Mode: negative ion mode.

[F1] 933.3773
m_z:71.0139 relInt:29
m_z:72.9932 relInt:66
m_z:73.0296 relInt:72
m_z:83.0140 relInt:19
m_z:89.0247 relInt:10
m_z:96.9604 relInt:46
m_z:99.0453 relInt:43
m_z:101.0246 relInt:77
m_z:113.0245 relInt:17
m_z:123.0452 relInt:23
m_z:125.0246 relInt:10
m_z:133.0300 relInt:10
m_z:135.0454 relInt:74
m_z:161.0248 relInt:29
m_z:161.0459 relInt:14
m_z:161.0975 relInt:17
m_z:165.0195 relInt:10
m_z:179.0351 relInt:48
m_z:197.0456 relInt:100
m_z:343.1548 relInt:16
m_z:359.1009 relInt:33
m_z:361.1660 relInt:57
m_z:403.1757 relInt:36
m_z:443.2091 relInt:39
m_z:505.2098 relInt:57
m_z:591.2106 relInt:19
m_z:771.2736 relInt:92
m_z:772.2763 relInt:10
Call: Small ions: 161.0459 C6H9O5-, 125.0246 C6H5O3-, 123.0452 C7H7O2-, 113.0245 C5H5O3-, 101.0246 C4H5O3-, 99.0453 C5H7O2-, 89.0247 C3H5O3-, 83.0140 C4H3O2-, 73.0296 C3H5O2-, 72.9932 C2HO3-, 71.0139 C3H3O2-. Collision energy 27.5.
